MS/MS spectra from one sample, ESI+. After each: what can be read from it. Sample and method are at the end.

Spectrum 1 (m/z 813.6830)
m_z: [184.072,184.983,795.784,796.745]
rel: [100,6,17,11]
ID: The ion is C47H94N2O6P+. RT 22.9 min.

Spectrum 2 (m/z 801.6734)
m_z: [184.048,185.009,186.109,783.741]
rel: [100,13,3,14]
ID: Tentative composition C46H92N2O6P+. The selected precursor is its M+2 isotope peak. RT 22.8 min.

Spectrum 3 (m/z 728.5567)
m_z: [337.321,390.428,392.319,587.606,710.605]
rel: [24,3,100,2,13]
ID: Tentative composition C41H79NO7P+. Class: Glycerophospholipids. A better scan would help confirm this. RT 21.9 min.

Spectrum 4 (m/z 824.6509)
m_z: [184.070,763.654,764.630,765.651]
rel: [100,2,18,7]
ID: Tentative composition C48H91NO7P+. RT 22.8 min.

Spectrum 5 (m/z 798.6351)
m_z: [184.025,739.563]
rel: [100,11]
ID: Tentative composition C46H89NO7P+. A better scan would help confirm this. RT 22.1 min.

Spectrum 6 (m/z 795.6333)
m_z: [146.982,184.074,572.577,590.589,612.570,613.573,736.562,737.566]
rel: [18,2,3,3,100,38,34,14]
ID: C44H89N2NaO6P+; most likely C44H89N2O6P as [M+Na]+. No structure assigned. Class: Sphingolipids. RT 22.5 min.
Peaks:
736.562 = C41H80NNaO6P+
146.982 = C2H5NaO4P+

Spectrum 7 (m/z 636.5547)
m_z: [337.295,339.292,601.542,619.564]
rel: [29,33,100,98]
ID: Tentative composition C39H74NO5+. RT 22.3 min.
Peaks:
601.542 = C39H71NO3+•
339.292 = C24H37N+•

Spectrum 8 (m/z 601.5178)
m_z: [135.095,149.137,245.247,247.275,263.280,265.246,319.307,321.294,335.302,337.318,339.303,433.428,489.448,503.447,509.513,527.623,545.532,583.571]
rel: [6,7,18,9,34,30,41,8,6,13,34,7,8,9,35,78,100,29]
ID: Tentative composition C39H69O4+. RT 22.4 min.

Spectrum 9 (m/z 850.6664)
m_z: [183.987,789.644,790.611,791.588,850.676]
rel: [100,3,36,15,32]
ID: Tentative composition C50H93NO7P+. A better scan would help confirm this. RT 22.9 min.

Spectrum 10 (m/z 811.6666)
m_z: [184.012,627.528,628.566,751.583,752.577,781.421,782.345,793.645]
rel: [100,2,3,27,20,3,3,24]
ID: Tentative composition C47H92N2O6P+. A better scan would help confirm this. RT 22.4 min.

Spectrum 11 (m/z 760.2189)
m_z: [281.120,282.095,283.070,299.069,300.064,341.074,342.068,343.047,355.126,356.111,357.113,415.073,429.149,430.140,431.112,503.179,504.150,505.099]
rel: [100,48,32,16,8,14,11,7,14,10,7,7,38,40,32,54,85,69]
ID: Likely siloxane background ion. A better scan would help confirm this. RT 22.6 min.

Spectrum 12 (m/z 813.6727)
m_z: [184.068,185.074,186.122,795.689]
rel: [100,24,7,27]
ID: Tentative composition C47H92N2O6P+. The selected precursor is its M+2 isotope peak. RT 22.1 min.

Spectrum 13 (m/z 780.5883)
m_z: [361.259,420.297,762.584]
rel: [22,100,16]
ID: Tentative composition C45H83NO7P+. A better scan would help confirm this. RT 22.9 min.

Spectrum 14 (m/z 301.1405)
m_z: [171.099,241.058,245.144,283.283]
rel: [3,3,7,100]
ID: Tentative composition C16H22NaO4+. RT 22.7 min.

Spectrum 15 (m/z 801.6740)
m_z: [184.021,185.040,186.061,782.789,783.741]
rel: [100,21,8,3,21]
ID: Tentative composition C46H92N2O6P+. The selected precursor is its M+2 isotope peak. RT 22.4 min.

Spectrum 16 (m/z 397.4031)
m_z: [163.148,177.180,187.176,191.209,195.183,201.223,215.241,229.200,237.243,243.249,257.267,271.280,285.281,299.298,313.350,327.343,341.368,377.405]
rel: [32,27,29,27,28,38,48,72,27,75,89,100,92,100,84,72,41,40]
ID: Tentative composition C26H53O2+. A better scan would help confirm this. Some main peaks are unassigned, so the spectrum may be mixed. RT 22.9 min.

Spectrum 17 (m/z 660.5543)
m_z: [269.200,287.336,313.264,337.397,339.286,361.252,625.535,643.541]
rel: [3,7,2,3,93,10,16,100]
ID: Tentative composition C41H74NO5+. A better scan would help confirm this. Some main peaks are unassigned, so the spectrum may be mixed. RT 22.1 min.

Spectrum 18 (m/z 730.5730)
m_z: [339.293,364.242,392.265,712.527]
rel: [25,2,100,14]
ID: Tentative composition C41H81NO7P+. A better scan would help confirm this. RT 22.8 min.

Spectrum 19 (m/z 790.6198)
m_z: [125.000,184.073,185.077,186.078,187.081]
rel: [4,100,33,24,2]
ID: Likely the lipid PC 36:1 (C44H86NO8P, [M+H]+). The selected precursor is its M+2 isotope peak. RT 21.9 min.

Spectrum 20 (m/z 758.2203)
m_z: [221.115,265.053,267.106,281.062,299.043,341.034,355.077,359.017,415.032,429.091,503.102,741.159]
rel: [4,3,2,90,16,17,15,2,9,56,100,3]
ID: Likely siloxane background ion. A better scan would help confirm this. RT 22.6 min.

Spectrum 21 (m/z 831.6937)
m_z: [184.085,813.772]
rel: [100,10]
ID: C47H96N2O7P+; most likely C47H95N2O7P as [M+H]+. No structure assigned. A better scan would help confirm this. RT 22.4 min.
Peaks:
184.085 = C8H12N2O3+•

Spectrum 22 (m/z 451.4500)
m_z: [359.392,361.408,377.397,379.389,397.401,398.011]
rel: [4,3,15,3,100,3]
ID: Tentative composition C30H59O2+. Another ion of the same compound would help confirm this. RT 22.9 min.

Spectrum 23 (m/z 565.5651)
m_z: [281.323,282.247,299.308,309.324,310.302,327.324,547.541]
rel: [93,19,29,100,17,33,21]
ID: Tentative composition C36H73N2O2+. RT 22.8 min.

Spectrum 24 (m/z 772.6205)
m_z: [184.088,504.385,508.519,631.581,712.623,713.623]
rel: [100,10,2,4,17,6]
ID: A weak lead: PC O-36:2, C44H86NO7P, [M+H]+. A better scan would help confirm this. RT 22.6 min.
Peaks:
713.623 = C43H86O5P+

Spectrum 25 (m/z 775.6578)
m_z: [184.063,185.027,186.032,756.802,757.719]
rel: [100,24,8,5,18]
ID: Tentative composition C44H90N2O6P+. The selected precursor is its M+2 isotope peak. RT 22.5 min.

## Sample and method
Sample origin: Homo sapiens
This injection: method: LC-MS positive mode, Orbitrap Velos, CSH column; extract: modified Folch chloroform/methanol; material: plasma
Title: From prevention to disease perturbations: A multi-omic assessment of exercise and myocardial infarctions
